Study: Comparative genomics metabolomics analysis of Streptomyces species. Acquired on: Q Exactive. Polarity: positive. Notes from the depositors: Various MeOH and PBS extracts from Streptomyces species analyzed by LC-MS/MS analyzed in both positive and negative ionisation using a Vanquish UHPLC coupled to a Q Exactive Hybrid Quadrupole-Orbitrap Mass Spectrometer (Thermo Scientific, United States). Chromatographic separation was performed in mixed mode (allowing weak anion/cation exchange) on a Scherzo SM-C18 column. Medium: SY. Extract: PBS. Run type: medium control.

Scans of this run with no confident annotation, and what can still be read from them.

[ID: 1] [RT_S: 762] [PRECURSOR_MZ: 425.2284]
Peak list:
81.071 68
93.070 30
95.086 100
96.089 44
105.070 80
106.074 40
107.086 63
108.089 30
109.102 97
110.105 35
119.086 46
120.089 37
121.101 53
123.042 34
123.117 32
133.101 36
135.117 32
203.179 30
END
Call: Low-mass fragments fit 135.117 C10H15+, 133.101 C10H13+, 123.117 C9H15+, 121.101 C9H13+, 119.086 C9H11+, 109.102 C8H13+, 107.086 C8H11+, 105.070 C8H9+, 95.086 C7H11+, 93.070 C7H9+, 81.071 C6H9+. Candidate ion formulas, none certain: C21H33N2O7+, score 0.20.

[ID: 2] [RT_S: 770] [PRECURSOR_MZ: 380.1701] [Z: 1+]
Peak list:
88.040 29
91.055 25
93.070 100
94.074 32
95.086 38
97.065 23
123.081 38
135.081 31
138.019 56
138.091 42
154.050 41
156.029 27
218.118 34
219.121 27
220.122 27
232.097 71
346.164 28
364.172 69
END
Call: C19H26NO7+; most likely C19H25NO7 as [M+H]+. No structure assigned. Confidence 0.88.
Annotated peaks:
88.040 C3H6NO2+
91.055 C7H7+
93.070 C7H9+
95.086 C7H11+
97.065 C6H9O+
123.081 C8H11O+
135.081 C9H11O+
138.019 C6H4NO3+
138.091 C8H12NO+
154.050 C7H8NO3+
156.029 C6H6NO4+
218.118 C13H16NO2+
232.097 C13H14NO3+

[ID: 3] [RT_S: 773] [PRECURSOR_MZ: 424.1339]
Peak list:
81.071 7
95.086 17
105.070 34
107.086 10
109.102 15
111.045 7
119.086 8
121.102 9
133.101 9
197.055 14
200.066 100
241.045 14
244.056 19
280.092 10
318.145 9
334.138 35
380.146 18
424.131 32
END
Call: Mass differences fit CO2 to 380.146. Low-mass fragments fit 133.101 C10H13+, 121.102 C9H13+, 119.086 C9H11+, 111.045 C6H7O2+, 109.102 C8H13+, 107.086 C8H11+, 105.070 C8H9+, 95.086 C7H11+, 81.071 C6H9+.
